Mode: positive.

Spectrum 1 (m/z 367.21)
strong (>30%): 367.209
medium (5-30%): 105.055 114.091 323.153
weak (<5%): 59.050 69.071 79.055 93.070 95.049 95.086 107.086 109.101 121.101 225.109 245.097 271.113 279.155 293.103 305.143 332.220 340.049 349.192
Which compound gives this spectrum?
Fragments with one fitting formula: 107.086 C8H11+, 105.055 C4H9O3+, 59.050 C3H7O+. Elutes at 3.1 min.

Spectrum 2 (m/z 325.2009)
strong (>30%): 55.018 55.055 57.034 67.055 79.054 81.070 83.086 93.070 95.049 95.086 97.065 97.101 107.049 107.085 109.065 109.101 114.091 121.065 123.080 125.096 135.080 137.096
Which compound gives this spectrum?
Fragments with one fitting formula: 109.101 C8H13+, 107.085 C8H11+, 97.101 C7H13+, 95.086 C7H11+, 93.070 C7H9+, 83.086 C6H11+, 81.070 C6H9+, 79.054 C6H7+, 67.055 C5H7+, 57.034 C3H5O+, 55.055 C4H7+, 55.018 C3H3O+. Elutes at 2.8 min.

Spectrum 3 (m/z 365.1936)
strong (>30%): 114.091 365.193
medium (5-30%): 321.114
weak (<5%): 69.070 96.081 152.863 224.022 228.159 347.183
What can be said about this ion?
Fragments with one fitting formula: 69.070 C5H9+. Elutes at 3.1 min.

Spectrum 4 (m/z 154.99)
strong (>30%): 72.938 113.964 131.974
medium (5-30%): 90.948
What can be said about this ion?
Likely inorganic or metal-containing ion. Elutes at 3.0 min.

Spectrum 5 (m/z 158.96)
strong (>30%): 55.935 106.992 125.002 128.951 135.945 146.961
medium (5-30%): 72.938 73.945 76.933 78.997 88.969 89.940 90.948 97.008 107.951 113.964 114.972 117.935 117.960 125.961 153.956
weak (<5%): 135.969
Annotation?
Likely inorganic or metal-containing ion. Elutes at 3.0 min.

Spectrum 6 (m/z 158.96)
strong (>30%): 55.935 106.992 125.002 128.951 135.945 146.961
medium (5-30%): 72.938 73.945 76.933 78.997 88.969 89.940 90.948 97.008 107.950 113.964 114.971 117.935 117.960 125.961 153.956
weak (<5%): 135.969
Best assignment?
Likely inorganic or metal-containing ion. Elutes at 3.1 min.

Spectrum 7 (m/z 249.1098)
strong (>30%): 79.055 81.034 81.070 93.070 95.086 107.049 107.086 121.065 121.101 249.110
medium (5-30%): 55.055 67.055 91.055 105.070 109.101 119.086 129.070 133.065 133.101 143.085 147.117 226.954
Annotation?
Fragments with one fitting formula: 119.086 C9H11+, 109.101 C8H13+, 107.086 C8H11+, 105.070 C8H9+, 95.086 C7H11+, 93.070 C7H9+, 91.055 C7H7+, 81.070 C6H9+, 81.034 C5H5O+, 79.055 C6H7+, 67.055 C5H7+, 55.055 C4H7+. Elutes at 3.1 min.

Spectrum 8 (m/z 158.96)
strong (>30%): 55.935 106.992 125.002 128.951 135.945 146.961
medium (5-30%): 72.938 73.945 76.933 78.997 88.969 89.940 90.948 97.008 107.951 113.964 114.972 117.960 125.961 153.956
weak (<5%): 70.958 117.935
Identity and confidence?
Likely inorganic or metal-containing ion. Elutes at 2.9 min.

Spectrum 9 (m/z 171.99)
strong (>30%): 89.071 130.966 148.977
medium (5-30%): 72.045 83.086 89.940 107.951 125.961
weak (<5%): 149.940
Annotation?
Likely inorganic or metal-containing ion. Elutes at 3.1 min.

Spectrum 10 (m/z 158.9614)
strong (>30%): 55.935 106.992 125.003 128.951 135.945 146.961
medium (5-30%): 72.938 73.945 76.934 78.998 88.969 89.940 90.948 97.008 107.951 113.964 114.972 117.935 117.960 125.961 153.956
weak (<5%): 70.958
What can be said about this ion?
Likely inorganic or metal-containing ion. Elutes at 2.9 min.

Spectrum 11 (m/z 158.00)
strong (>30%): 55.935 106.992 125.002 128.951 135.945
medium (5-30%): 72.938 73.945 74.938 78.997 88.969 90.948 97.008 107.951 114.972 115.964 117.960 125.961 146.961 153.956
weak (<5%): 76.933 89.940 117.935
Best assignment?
Likely inorganic or metal-containing ion. Elutes at 3.1 min.

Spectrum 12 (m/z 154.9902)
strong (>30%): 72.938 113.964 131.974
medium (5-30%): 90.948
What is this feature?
Likely inorganic or metal-containing ion. Elutes at 3.0 min.

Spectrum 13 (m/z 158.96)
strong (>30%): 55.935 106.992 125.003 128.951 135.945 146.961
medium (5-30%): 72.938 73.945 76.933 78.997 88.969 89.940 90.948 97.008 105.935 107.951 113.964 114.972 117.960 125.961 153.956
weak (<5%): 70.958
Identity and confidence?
Likely inorganic or metal-containing ion. Elutes at 3.0 min.

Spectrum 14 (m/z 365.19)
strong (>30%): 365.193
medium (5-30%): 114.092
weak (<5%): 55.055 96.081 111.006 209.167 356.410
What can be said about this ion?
Fragments with one fitting formula: 96.081 C6H10N+, 55.055 C4H7+. Elutes at 3.0 min.

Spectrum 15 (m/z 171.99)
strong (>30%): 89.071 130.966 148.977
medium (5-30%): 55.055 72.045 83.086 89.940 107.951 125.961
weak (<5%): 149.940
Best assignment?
Likely inorganic or metal-containing ion. Elutes at 2.8 min.

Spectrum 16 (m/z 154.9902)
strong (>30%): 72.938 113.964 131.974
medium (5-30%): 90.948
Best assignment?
Likely inorganic or metal-containing ion. Elutes at 3.1 min.

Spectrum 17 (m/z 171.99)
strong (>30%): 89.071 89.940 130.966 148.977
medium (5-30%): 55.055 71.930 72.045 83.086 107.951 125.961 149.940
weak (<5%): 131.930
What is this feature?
Likely inorganic or metal-containing ion. Elutes at 3.0 min.

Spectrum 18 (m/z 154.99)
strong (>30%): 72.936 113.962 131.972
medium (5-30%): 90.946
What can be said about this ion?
Likely inorganic or metal-containing ion. Elutes at 2.9 min.

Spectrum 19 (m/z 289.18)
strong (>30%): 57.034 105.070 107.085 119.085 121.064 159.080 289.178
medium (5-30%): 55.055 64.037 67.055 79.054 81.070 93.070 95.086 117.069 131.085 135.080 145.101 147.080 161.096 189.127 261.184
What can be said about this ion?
Fragments with one fitting formula: 131.085 C10H11+, 119.085 C9H11+, 117.069 C9H9+, 107.085 C8H11+, 105.070 C8H9+, 95.086 C7H11+, 93.070 C7H9+, 81.070 C6H9+, 79.054 C6H7+, 67.055 C5H7+, 57.034 C3H5O+, 55.055 C4H7+. Elutes at 2.9 min.

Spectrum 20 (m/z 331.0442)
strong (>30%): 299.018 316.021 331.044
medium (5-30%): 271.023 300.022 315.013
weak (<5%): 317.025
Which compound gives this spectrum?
Unknown. Elutes at 2.9 min.

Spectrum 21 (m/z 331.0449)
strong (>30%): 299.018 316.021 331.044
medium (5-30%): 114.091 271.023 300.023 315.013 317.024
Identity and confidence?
Unknown. Elutes at 3.0 min.

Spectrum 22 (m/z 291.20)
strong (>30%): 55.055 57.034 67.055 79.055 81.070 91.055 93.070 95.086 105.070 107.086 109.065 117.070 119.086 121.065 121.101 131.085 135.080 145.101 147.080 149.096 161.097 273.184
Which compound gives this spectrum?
Fragments with one fitting formula: 91.055 C7H7+, 81.070 C6H9+, 79.055 C6H7+, 67.055 C5H7+, 57.034 C3H5O+, 55.055 C4H7+. Elutes at 3.0 min.

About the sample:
Source: Euphorbiaceae
Instrument: Q-Exactive Plus
Preparation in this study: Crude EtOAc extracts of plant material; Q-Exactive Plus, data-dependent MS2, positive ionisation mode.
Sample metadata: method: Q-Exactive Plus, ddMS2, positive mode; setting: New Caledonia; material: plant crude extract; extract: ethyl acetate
Dataset: New Caledonian Euphorbiaceae part1
Tags: euphorbiaceae, new-caledonia
Repository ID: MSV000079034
